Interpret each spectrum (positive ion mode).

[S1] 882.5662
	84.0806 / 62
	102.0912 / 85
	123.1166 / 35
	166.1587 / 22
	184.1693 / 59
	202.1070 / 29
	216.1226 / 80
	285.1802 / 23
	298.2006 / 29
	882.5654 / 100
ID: Small ions: 166.1587 C11H20N+, 123.1166 C9H15+, 102.0912 C5H12NO+, 84.0806 C5H10N+. Often a marker: 84.0806 (lysine or pipecolate immonium); isomers are possible. No confident formula. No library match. Eluted at 3.1 min.

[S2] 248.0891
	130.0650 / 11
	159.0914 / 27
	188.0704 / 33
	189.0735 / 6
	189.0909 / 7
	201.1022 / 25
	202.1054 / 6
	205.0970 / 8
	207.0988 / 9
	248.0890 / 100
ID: Tentative composition C11H15NNaO4+. A better scan would help confirm this. Eluted at 3.1 min.

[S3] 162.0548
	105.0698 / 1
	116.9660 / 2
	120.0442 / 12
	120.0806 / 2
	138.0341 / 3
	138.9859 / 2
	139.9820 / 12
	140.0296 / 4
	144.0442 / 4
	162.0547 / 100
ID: C9H8NO2+; most likely C9H7NO2 as [M+H]+. No structure assigned. Eluted at 3.1 min.

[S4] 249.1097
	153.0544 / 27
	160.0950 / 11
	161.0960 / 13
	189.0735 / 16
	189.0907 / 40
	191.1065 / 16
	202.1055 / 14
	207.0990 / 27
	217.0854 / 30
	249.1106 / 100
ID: C12H18NaO4+; most likely C12H18O4 as [M+Na]+. No structure assigned. This ion alone may not settle the call. Eluted at 3.1 min.
Assigned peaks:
249.1106: precursor
207.0990: C10H16NaO3+ (loss of C2H2O)
191.1065: C12H15O2+ (loss of H3NaO2)
189.0907: C12H13O2+ (loss of H5NaO2)
161.0960: C11H13O+ (loss of CH5NaO3)
153.0544: C8H9O3+ (loss of C4H9NaO)

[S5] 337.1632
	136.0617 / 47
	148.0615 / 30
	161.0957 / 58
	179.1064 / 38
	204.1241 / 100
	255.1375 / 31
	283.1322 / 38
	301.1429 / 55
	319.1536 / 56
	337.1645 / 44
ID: C18H25O6+; most likely C18H24O6 as [M+H]+. No structure assigned. A better scan would help confirm this. Eluted at 3.1 min.
Assigned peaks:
337.1645: precursor
319.1536: C18H23O5+ (loss of H2O)
301.1429: C18H21O4+ (loss of 2 H2O)
283.1322: C18H19O3+ (loss of 3 H2O)
255.1375: C17H19O2+ (loss of CH6O4)
179.1064: C11H15O2+ (loss of C7H10O4)
161.0957: C11H13O+ (loss of C7H12O5)

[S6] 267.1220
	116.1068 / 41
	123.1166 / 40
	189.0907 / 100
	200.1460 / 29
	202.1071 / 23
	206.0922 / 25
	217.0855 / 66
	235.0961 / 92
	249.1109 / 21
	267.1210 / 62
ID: C14H19O5+; most likely C14H18O5 as [M+H]+. No structure assigned. Eluted at 3.1 min.
Assigned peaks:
267.1210: precursor
249.1109: C14H17O4+ (loss of H2O)
235.0961: C13H15O4+ (loss of CH4O)
217.0855: C13H13O3+ (loss of CH6O2)
189.0907: C12H13O2+ (loss of C2H6O3)
123.1166: C9H15+ (loss of C5H4O5)

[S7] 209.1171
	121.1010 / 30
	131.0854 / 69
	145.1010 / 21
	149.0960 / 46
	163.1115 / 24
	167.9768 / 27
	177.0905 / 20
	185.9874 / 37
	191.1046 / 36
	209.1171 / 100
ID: Mass differences fit CH4O to 177.0905, CH2O2 to 163.1115, C2H4O2 to 149.0960, CH2O2 + H2O to 145.1010. Small ions: 163.1115 C11H15O+, 149.0960 C10H13O+, 145.1010 C11H13+, 131.0854 C10H11+. No confident formula. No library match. Eluted at 3.1 min.

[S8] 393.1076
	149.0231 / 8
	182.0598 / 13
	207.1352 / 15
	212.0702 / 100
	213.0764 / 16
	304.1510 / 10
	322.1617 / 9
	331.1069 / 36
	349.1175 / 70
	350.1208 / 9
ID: Tentative composition C21H17N2O6+. Eluted at 3.1 min.
Assigned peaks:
349.1175: C20H17N2O4+ (loss of CO2)
331.1069: C20H15N2O3+ (loss of CH2O3)
212.0702: C13H10NO2+ (loss of C8H7NO4)
182.0598: C12H8NO+
149.0231: C8H5O3+

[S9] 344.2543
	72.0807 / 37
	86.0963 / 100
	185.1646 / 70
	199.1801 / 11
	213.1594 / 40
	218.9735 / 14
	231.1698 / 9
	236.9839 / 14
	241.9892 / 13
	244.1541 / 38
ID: [M+H]+ of C17H33N3O4; a weak lead is Val-Leu-Ile, CCC(C)C(NC(=O)C(CC(C)C)NC(=O)C(N)C(C)C)C(=O)O or something close to it. Eluted at 3.2 min.
Assigned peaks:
244.1541: C12H22NO4+ (loss of C5H12N2)
231.1698: C11H23N2O3+ (loss of C6H11NO)
213.1594: C11H21N2O2+ (loss of C6H13NO2)
199.1801: C11H23N2O+ (loss of C6H11NO3)
185.1646: C10H21N2O+ (loss of C7H13NO3)
86.0963: C5H12N+
72.0807: C4H10N+
Possible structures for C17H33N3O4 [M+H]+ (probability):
Val-Ile-Ile, CCC(C)C(NC(=O)C(NC(=O)C(N)C(C)C)C(C)CC)C(=O)O (6%)
Val-Ile-Leu, CCC(C)C(NC(=O)C(N)C(C)C)C(=O)NC(CC(C)C)C(=O)O (4%)
Val-Leu-Ile, CCC(C)C(NC(=O)C(CC(C)C)NC(=O)C(N)C(C)C)C(=O)O (3%)
something else (87%)

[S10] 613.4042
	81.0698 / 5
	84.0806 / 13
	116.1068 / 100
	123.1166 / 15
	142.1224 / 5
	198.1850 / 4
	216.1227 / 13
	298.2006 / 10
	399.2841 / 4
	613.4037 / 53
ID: C32H57N2O9+; most likely C32H56N2O9 as [M+H]+. No structure assigned. Eluted at 3.2 min.
Assigned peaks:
613.4037: precursor
298.2006: C16H28NO4+
216.1227: C10H18NO4+
142.1224: C8H16NO+
123.1166: C9H15+
116.1068: C6H14NO+
84.0806: C5H10N+
81.0698: C6H9+

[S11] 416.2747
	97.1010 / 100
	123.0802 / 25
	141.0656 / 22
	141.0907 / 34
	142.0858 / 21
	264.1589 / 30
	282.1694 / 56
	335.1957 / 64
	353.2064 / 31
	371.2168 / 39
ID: Mass differences fit C2H7N to 371.2168. Ranked ion formulas (unconfirmed): C20H38N3O6+ 0.53. If right, neutral C20H37N3O6, [M+H]+. If C20H38N3O6+: main product ions: 371.2168 C18H31N2O6+, 353.2064 C18H29N2O5+, 335.1957 C18H27N2O4+, 282.1694 C15H24NO4+, 142.0858 C7H12NO2+, 141.0907 C8H13O2+, 141.0656 C6H9N2O2+, 123.0802 C8H11O+, 97.1010 C7H13+. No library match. Eluted at 3.2 min.

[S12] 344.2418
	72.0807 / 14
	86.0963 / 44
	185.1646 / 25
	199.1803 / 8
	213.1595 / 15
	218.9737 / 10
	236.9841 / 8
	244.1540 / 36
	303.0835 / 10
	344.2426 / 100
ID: C18H34NO5+; most likely C18H33NO5 as [M+H]+. No structure assigned. A better scan would help confirm this. Eluted at 3.2 min.
Assigned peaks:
344.2426: precursor
244.1540: C12H22NO4+ (loss of C6H12O)
86.0963: C5H12N+
72.0807: C4H10N+

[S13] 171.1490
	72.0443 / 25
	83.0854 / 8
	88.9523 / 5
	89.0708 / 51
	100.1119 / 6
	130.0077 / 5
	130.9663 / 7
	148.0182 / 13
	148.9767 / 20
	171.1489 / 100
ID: [M+H]+ of C9H18N2O; a weak lead is 3-Cyclohexyl-1,1-dimethylurea, CN(C)C(=O)NC1CCCCC1 or something close to it. Eluted at 3.2 min.
Assigned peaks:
171.1489: precursor
100.1119: C6H14N+ (loss of C3H5NO)
89.0708: C3H9N2O+ (loss of C6H10)
83.0854: C6H11+ (loss of C3H8N2O)
72.0443: C3H6NO+ (loss of C6H13N)
Possible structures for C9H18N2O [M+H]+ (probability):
3-Cyclohexyl-1,1-dimethylurea, CN(C)C(=O)NC1CCCCC1 (48%)
something else (52%)

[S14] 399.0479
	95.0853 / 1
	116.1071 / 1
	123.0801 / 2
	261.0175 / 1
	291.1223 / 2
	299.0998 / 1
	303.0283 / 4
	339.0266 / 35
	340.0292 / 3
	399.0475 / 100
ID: C15H18Cl2N2NaO5+; most likely C15H18Cl2N2O5 as [M+Na]+. No structure assigned. This ion alone may not settle the call. Eluted at 3.3 min.
Assigned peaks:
399.0475: precursor
339.0266: C13H14Cl2N2NaO3+ (loss of C2H4O2)
303.0283: C12H13Cl2N2O3+ (loss of C3H5NaO2)
123.0801: C8H11O+

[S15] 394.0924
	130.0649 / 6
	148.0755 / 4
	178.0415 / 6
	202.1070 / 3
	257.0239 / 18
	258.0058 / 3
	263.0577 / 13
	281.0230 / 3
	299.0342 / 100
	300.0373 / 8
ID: C15H22Cl2N3O5+; most likely C15H18Cl2N2O5 as [M+NH4]+. No structure assigned. Eluted at 3.3 min.
Assigned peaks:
299.0342: C13H13Cl2N2O2+ (loss of C2H9NO3)
263.0577: C13H12ClN2O2+ (loss of C2H10ClNO3)
257.0239: C11H11Cl2N2O+ (loss of C4H11NO4)
178.0415: C10H9ClN+
130.0649: C9H8N+
Possible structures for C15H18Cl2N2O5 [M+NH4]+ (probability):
CC(=O)Nc1ccc(C(O)C(COC(C)=O)NC(=O)C(Cl)Cl)cc1 (in silico) (20%)
something else (80%)

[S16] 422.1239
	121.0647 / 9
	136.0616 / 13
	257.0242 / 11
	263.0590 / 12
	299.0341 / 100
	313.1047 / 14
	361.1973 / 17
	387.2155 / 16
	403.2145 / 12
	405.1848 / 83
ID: Small ions: 136.0616 C5H6N5+, 121.0647 C8H9O+. No confident formula. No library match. Eluted at 3.3 min.

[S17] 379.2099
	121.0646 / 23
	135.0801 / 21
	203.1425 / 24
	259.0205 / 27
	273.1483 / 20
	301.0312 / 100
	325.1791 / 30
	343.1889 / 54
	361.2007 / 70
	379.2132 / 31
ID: Mass differences fit H2O to 361.2007, 2 H2O to 343.1889, 3 H2O to 325.1791. Small ions: 135.0801 C9H11O+, 121.0646 C8H9O+. No confident formula. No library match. Eluted at 3.3 min.

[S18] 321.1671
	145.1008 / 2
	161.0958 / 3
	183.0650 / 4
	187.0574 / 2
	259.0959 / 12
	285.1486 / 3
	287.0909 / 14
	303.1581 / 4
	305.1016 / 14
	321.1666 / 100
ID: Tentative composition C16H26NaO5+. This ion alone may not settle the call. Eluted at 3.3 min.

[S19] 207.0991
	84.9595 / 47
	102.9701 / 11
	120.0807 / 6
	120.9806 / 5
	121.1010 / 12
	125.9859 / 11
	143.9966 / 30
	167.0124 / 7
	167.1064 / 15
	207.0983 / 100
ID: Small ions: 167.1064 C10H15O2+. No confident formula. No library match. Eluted at 3.3 min.

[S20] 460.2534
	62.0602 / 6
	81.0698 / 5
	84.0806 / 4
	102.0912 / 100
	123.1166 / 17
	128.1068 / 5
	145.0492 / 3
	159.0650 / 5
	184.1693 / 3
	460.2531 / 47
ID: C22H38NO9+; most likely C22H37NO9 as [M+H]+. No structure assigned. A better scan would help confirm this. Eluted at 3.3 min.
Assigned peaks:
460.2531: precursor
159.0650: C7H11O4+
128.1068: C7H14NO+
123.1166: C9H15+
102.0912: C5H12NO+
84.0806: C5H10N+
81.0698: C6H9+
62.0602: C2H8NO+
Possible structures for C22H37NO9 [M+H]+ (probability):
COC(=O)CCC(=O)OCCOC(=O)CCC(=O)OCCN1C(C)(C)CC(O)CC1(C)C (in silico) (13%)
something else (87%)

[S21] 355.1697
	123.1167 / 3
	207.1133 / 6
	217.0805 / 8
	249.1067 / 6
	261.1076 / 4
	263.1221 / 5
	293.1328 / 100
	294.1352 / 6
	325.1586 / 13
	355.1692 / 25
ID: Tentative composition C12H24N6NaO5+. Eluted at 3.3 min.
Assigned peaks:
355.1692: precursor
325.1586: C11H22N6NaO4+ (loss of CH2O)
293.1328: C10H18N6NaO3+ (loss of C2H6O2)
263.1221: C9H16N6NaO2+ (loss of C3H8O3)
249.1067: C8H14N6NaO2+ (loss of C4H10O3)
Possible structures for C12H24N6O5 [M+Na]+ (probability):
COCN(COC)c1nc(NCO)nc(N(COC)COC)n1 (20%)
COCNc1nc(N(CO)COC)nc(N(COC)COC)n1 (15%)
something else (65%)

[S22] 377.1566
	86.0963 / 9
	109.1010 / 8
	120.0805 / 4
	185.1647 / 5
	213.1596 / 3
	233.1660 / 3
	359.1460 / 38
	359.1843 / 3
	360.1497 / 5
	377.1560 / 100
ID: Mass differences fit H2O to 359.1460. Small ions: 120.0805 C8H10N+, 109.1010 C8H13+, 86.0963 C5H12N+. Often a marker: 86.0963 (leucine or isoleucine immonium); isomers are possible. No confident formula. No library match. Eluted at 3.3 min.

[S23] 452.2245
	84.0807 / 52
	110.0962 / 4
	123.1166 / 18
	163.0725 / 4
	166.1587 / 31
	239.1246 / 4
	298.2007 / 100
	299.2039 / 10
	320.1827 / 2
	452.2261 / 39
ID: [M+Na]+ of C21H35NO8; best candidate, uncertain: COC(=O)CCC(=O)OCCN1C(C)(C)CC(OC(=O)CCC(=O)OC)CC1(C)C. Eluted at 3.4 min.
Assigned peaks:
452.2261: precursor
298.2007: C16H28NO4+ (loss of C5H7NaO4)
239.1246: C11H20NaO4+
166.1587: C11H20N+
123.1166: C9H15+
84.0807: C5H10N+
Possible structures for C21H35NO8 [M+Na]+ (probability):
COC(=O)CCC(=O)OCCN1C(C)(C)CC(OC(=O)CCC(=O)OC)CC1(C)C (52%)
something else (48%)

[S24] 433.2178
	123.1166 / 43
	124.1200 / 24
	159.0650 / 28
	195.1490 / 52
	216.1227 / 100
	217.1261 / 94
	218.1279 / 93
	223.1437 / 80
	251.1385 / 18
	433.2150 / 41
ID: Small ions: 159.0650 C7H11O4+, 123.1166 C9H15+. No confident formula. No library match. Eluted at 3.4 min.

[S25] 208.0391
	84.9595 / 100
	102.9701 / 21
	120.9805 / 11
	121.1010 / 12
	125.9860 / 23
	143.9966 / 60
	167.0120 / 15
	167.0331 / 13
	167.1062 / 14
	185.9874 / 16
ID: Likely calcium adduct ion: CaC7H10N3O2+. Eluted at 3.4 min.

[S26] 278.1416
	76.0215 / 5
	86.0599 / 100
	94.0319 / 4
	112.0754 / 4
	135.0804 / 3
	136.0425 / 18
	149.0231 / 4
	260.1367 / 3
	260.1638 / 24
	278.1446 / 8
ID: Ranked ion formulas (unconfirmed): C12H24NO4S+ 0.79. If right, neutral C12H23NO4S, [M+H]+. If C12H24NO4S+: fragment formulas: 136.0425 C4H10NO2S+, 94.0319 C2H8NOS+, 86.0599 C4H8NO+, 76.0215 C2H6NS+. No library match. Eluted at 3.4 min.

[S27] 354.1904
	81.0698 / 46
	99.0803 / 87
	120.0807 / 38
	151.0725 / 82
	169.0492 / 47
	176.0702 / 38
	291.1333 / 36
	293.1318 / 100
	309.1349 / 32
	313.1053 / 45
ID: Tentative composition C18H28NO6+. Eluted at 3.4 min.
Assigned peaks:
176.0702: C10H10NO2+ (loss of C8H18O4)
169.0492: C8H9O4+ (loss of C10H19NO2)
99.0803: C6H11O+
81.0698: C6H9+

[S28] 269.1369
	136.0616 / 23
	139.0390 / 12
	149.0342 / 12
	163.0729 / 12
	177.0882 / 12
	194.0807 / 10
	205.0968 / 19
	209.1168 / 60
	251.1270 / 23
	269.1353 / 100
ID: Mass differences fit H2O to 251.1270, C2H4O2 to 209.1168. Small ions: 139.0390 C7H7O3+, 136.0616 C5H6N5+. Often a marker: 136.0616 (protonated adenine); isomers are possible. No confident formula. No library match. Eluted at 3.4 min.

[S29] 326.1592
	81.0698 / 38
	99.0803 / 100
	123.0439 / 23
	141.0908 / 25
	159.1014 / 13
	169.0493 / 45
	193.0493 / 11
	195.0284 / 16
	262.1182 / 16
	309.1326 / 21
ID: [M+NH4]+ of C16H20O6; best candidate, uncertain: 11-Hydroxycurvularin, CC1CCCC(O)CC(=O)c2c(O)cc(O)cc2CC(=O)O1. Eluted at 3.4 min.
Assigned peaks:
309.1326: C16H21O6+ (loss of NH3)
195.0284: C9H7O5+ (loss of C7H17NO)
193.0493: C10H9O4+ (loss of C6H15NO2)
169.0493: C8H9O4+ (loss of C8H15NO2)
159.1014: C8H15O3+ (loss of C8H9NO3)
141.0908: C8H13O2+ (loss of C8H11NO4)
123.0439: C7H7O2+
99.0803: C6H11O+
81.0698: C6H9+
Possible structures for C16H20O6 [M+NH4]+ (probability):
11-Hydroxycurvularin, CC1CCCC(O)CC(=O)c2c(O)cc(O)cc2CC(=O)O1 (52%)
Sumalactone A, CC(O)CC1CCCC(=O)c2c(O)cc(O)cc2CC(=O)O1 (4%)
Curvulone C, CC1CCCC(CC(=O)c2c(O)cc(O)cc2CC(=O)O)O1 (3%)
something else (41%)

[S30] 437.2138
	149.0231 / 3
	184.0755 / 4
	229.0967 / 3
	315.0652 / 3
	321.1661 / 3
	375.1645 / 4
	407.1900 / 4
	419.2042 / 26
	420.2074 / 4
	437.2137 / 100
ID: Tentative composition C21H34NaO8+. Eluted at 3.4 min.
Assigned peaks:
437.2137: precursor
419.2042: C21H32NaO7+ (loss of H2O)
321.1661: C16H26NaO5+ (loss of C5H8O3)
149.0231: C8H5O3+

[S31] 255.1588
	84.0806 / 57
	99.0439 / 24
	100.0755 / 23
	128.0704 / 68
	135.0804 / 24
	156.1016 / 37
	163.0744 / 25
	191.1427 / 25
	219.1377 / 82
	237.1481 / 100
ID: Mass differences fit H2O to 237.1481, 2 H2O to 219.1377, CH2O2 + H2O to 191.1427. Small ions: 135.0804 C9H11O+, 99.0439 C5H7O2+, 84.0806 C5H10N+. Often a marker: 84.0806 (lysine or pipecolate immonium); isomers are possible. No confident formula. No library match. Eluted at 3.4 min.

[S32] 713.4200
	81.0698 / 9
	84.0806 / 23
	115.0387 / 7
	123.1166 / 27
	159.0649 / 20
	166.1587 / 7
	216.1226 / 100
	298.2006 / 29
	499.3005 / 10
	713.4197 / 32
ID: Tentative composition C36H61N2O12+. Eluted at 3.5 min.
Assigned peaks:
713.4197: precursor
499.3005: C25H43N2O8+
298.2006: C16H28NO4+
216.1226: C10H18NO4+
166.1587: C11H20N+
159.0649: C7H11O4+
123.1166: C9H15+
115.0387: C5H7O3+
84.0806: C5H10N+
81.0698: C6H9+

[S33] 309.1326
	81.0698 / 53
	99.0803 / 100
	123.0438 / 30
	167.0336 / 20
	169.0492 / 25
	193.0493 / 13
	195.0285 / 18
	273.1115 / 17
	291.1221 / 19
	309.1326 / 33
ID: [M+H]+ of C16H20O6; best candidate, uncertain: 11-Hydroxycurvularin, CC1CCCC(O)CC(=O)c2c(O)cc(O)cc2CC(=O)O1. Eluted at 3.5 min.
Assigned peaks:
309.1326: precursor
291.1221: C16H19O5+ (loss of H2O)
273.1115: C16H17O4+ (loss of 2 H2O)
195.0285: C9H7O5+ (loss of C7H14O)
193.0493: C10H9O4+ (loss of C6H12O2)
169.0492: C8H9O4+ (loss of C8H12O2)
167.0336: C8H7O4+ (loss of C8H14O2)
123.0438: C7H7O2+ (loss of C9H14O4)
99.0803: C6H11O+
81.0698: C6H9+
Possible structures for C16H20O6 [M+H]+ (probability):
11-Hydroxycurvularin, CC1CCCC(O)CC(=O)c2c(O)cc(O)cc2CC(=O)O1 (67%)
Curvulone C, CC1CCCC(CC(=O)c2c(O)cc(O)cc2CC(=O)O)O1 (9%)
Sumalactone D, CC(O)C1CCCCC(=O)c2c(O)cc(O)cc2CC(=O)O1 (4%)
something else (20%)

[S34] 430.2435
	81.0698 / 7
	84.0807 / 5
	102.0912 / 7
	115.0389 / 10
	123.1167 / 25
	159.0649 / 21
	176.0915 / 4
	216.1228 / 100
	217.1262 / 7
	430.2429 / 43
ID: Likely COC(=O)CCC(=O)OCCN1C(C)(C)CC(OC(=O)CCC(=O)OC)CC1(C)C (C21H35NO8, [M+H]+). Eluted at 3.5 min.
Assigned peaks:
430.2429: precursor
216.1228: C10H18NO4+
176.0915: C7H14NO4+
159.0649: C7H11O4+
123.1167: C9H15+
115.0389: C5H7O3+
102.0912: C5H12NO+
84.0807: C5H10N+ tetrahydropyridinium (piperidine type)
81.0698: C6H9+
Possible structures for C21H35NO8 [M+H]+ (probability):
COC(=O)CCC(=O)OCCN1C(C)(C)CC(OC(=O)CCC(=O)OC)CC1(C)C (78%)
something else (22%)

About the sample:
Organism: Alternaria
Instrument: Q Exactive
Study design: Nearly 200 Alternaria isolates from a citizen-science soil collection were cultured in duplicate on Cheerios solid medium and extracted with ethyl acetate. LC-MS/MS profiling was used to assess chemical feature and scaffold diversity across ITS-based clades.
Time: 3 weeks
Material: fungal culture extract
Method: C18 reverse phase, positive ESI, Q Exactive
Extract: ethyl acetate
Title: Chemical and Genetic Fungal Diversity
Tags: LCMS, ALTERNARIA
MassIVE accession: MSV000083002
